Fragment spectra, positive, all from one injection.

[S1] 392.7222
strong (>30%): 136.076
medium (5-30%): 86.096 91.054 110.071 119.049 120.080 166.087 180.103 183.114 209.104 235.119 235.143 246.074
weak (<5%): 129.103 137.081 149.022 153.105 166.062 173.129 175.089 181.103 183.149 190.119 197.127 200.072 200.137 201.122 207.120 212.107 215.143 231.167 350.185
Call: Small ions: 166.087 C9H12NO2+, 136.076 C8H10NO+, 120.080 C8H10N+, 91.054 C7H7+. Possible markers: 136.076 (tyrosine immonium). Elutes at 230 s.

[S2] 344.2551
strong (>30%): 86.096 [C5H12N+] 185.165 [C10H21N2O+]
medium (5-30%): 87.099 120.082 [C8H10N+] 186.169 213.161 [C11H21N2O2+] 231.171 [C11H23N2O3+]
weak (<5%): 129.102 [C6H13N2O+] 132.101 183.152
Call: Tentatively Val-Leu-Ile, CCC(C)C(NC(=O)C(CC(C)C)NC(=O)C(N)C(C)C)C(=O)O or a related isomer (C17H33N3O4, [M+H]+). Class: Polypeptides. Elutes at 235 s.

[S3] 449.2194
strong (>30%): 130.065 [C9H8N+] 160.076 [C10H10NO+] 170.060 [C11H8NO+] 231.077 [C12H11N2O3+] 261.087 [C13H13N2O4+]
medium (5-30%): 120.082 [C8H10N+] 129.103 [C6H13N2O+] 131.069 144.082 146.059 158.060 [C10H8NO+] 161.082 175.087 [C10H11N2O+] 185.071 [C11H9N2O+] 187.087 [C11H11N2O+] 189.101 215.080 232.083 233.091 [C12H13N2O3+] 243.074 259.073 [C13H11N2O4+] 262.091 299.117 [C20H15N2O+] 301.099 [C19H13N2O2+] 390.144 [C22H20N3O4+ loss of C3H9N]
weak (<5%): 86.097 171.064 172.076 [C11H10NO+] 184.075 [C12H10NO+] 235.086 235.107 245.098 260.077 327.115 344.142 345.122
Call: Best ion formula, uncertain: C25H29N4O4+. Elutes at 241 s.
Possible structures for C25H28N4O4 [M+H]+ (probability): C[N+](C)(C)C(Cc1c[nH]c2c(O)cccc12)C(=O)NC(Cc1c[nH]c2ccccc12)C(=O)[O-]: 17%; C[N+](C)(C)C(Cc1c[nH]c2c(O)cccc12)C(=O)NC(Cc1cc2ccccc2[nH]1)C(=O)[O-]: 6%; other: 77%

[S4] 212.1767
strong (>30%): 152.144 [C10H18N+ loss of CH4N2O] 170.153 212.176 [precursor]
medium (5-30%): 93.069 109.100 110.096 [C7H12N+] 126.128 [C8H16N+ loss of C3H6N2O] 150.128 [C10H16N+ loss of CH6N2O] 153.147 194.171
weak (<5%): 149.942 171.156
Call: Best ion formula, uncertain: C11H22N3O+. This spectrum alone may not be enough to confirm it. Elutes at 255 s.

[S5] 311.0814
strong (>30%): 108.045 [C6H6NO+] 156.012 [C6H6NO2S+] 156.077 [C6H10N3O2+]
medium (5-30%): 92.050 [C6H6N+] 154.062 [C6H8N3O2+] 155.069 157.079 173.059 218.023 [C6H8N3O4S+ loss of C6H7N] 245.104 [C12H13N4O2+ loss of H2O2S] 311.081 [precursor]
weak (<5%): 109.048 127.050 141.053 157.014 230.080
Call: Likely Sulfadimethoxine, COc1cc(NS(=O)(=O)c2ccc(N)cc2)nc(OC)n1 (C12H14N4O4S, [M+H]+). Class: Benzene and substituted derivatives. Elutes at 280 s.
Possible structures for C12H14N4O4S [M+H]+ (probability): Sulfadimethoxine, COc1cc(NS(=O)(=O)c2ccc(N)cc2)nc(OC)n1: 79%; sulphamoprine, COc1cc(OC)nc(NS(=O)(=O)c2ccc(N)cc2)n1: 9%; Sulfadoxine, COc1ncnc(NS(=O)(=O)c2ccc(N)cc2)c1OC: 5%; other: 7%

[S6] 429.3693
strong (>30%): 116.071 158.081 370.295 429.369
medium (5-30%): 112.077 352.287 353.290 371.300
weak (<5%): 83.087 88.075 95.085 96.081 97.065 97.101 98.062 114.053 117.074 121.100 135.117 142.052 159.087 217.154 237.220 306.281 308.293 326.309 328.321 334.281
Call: Losses from the precursor: C3H9N to 370.295. Ranked ion formulas (unconfirmed): C24H49N2O4+, score 0.59. If right, neutral C24H48N2O4, [M+H]+. Assuming C24H49N2O4+: peaks explained: 370.295 C21H40NO4+, 237.220 C16H29O+, 158.081 C7H12NO3+, 116.071 C5H10NO2+, 97.101 C7H13+, 88.075 C4H10NO+. Elutes at 336 s.

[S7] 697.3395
strong (>30%): 697.341 [precursor]
medium (5-30%): 535.290
weak (<5%): 184.074 [C9H12O4+•] 365.104 536.285 [C25H44O12+•]
Call: Ion C33H54NaO14+, likely [M+Na]+ of C33H54O14; structure open. This scan alone may not settle the call. Elutes at 341 s.

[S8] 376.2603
strong (>30%): 376.260 [precursor]
medium (5-30%): 209.129 [C11H17N2O2+] 218.129 [C12H16N3O+] 275.177 [C16H23N2O2+] 292.203 [C16H26N3O2+ loss of C5H8O] 293.188 [C16H25N2O3+ loss of C5H9N] 302.187 [C17H24N3O2+ loss of C4H10O] 303.190
weak (<5%): 125.070 [C6H9N2O+] 126.055 [C6H8NO2+] 191.122 208.144 [C11H18N3O+] 210.131 219.114 [C12H15N2O2+] 274.192 [C16H24N3O+] 276.180 294.190 304.194 343.221 358.249 [C21H32N3O2+ loss of H2O] 359.250
Call: Likely CC(C)(C)C(=O)Nc1cc(NC(=O)C(C)(C)C)cc(NC(=O)C(C)(C)C)c1 (C21H33N3O3, [M+H]+). Class: Benzene and substituted derivatives. Elutes at 355 s.
Possible structures for C21H33N3O3 [M+H]+ (probability): CC(C)(C)C(=O)Nc1cc(NC(=O)C(C)(C)C)cc(NC(=O)C(C)(C)C)c1: 71%; other: 29%

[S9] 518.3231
strong (>30%): 184.074 [C5H15NO4P+]
medium (5-30%): 104.107 [C5H14NO+] 125.000 [C2H6O4P+] 335.259 [C21H35O3+] 401.343 457.238 518.326 [precursor]
weak (<5%): 81.069 86.096 105.110 121.100 135.118 146.982 166.062 185.081 [C9H13O4+] 215.178 236.145 258.112 311.257 345.244 402.343 429.261 515.384
Call: Likely the lipid LPC 18:3 (C26H48NO7P, [M+H]+). Elutes at 365 s.

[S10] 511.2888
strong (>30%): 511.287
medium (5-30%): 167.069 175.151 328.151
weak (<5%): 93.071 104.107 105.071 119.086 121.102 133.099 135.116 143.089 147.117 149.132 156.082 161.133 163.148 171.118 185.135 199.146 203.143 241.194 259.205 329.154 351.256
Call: Small ions: 171.118 C13H15+, 163.148 C12H19+, 161.133 C12H17+, 149.132 C11H17+, 147.117 C11H15+, 135.116 C10H15+, 121.102 C9H13+, 119.086 C9H11+, 104.107 C5H14NO+. Possible markers: 104.107 (choline). Elutes at 368 s.

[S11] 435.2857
strong (>30%): 113.060 [C6H9O2+] 128.071 [C6H10NO2+] 144.102 [C7H14NO2+] 165.128 [C11H17O+] 292.190 [C17H26NO3+]
medium (5-30%): 111.044 [C6H7O2+] 114.063 129.073 137.131 138.138 140.072 196.099 222.114 293.197 323.235 433.285
weak (<5%): 85.063 121.063 145.108 280.191 [C16H26NO3+]
Call: Best ion formula, uncertain: C24H39N2O5+. Elutes at 395 s.

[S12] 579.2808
strong (>30%): 353.266 [C19H38NaO4+]
medium (5-30%): 115.037 [C3H8NaO3+] 149.021 230.993 249.004 341.052 354.270 355.270 579.282 [precursor]
weak (<5%): 212.984 395.280
Call: Likely the lipid SQMG 16:0 (C25H48O11S, [M+Na]+). Elutes at 425 s.

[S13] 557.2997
strong (>30%): 239.237 [C16H31O+] 313.274 [C19H37O3+]
medium (5-30%): 85.102 [C6H13+] 95.087 109.101 [C8H13+] 240.241 257.248 [C16H33O2+] 314.278
weak (<5%): 81.070 83.086 97.102 123.118 125.136 127.040 137.133 [C10H17+] 151.148 165.164 191.001 [C6H7O5S+] 221.225 258.255 275.259 [C16H35O3+] 315.281 331.289 555.314
Call: A weak lead: SQMG 16:0, C25H48O11S, [M+H]+. Elutes at 426 s.

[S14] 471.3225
strong (>30%): 140.107 [C8H14NO+]
medium (5-30%): 112.112 [C7H14N+] 132.079 134.096 [C9H12N+] 141.109 158.117 [C8H16NO2+] 180.102 [C10H14NO2+] 226.159 [C16H20N+] 257.203 [C17H25N2+] 319.202 [C18H27N2O3+] 360.253 [C22H34NO3+] 367.228 [C24H31O3+]
weak (<5%): 83.085 [C6H11+] 93.070 109.065 124.111 135.104 159.120 181.104 224.144 242.156 258.148 [C16H20NO2+] 260.166 301.192 368.233 468.215 471.324 [precursor]
Call: Best ion formula, uncertain: C28H43N2O4+. Elutes at 429 s.

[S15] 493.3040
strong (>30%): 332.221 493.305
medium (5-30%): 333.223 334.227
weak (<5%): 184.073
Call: Ranked ion formulas (unconfirmed): C23H46N2O7P+, score 0.10. Elutes at 430 s.

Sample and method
Source: Kyphosus
Acquired on: maXis
Gut section: stomach
Method: polar C18, ESI positive, DDA, maXis HD
Extract: 50% MeOH/H2O
Material: gut digesta
Title: Fishgut Samples from Kona June 2019
Keywords: fish, gut, GI tract, pyloric caecum, stomach
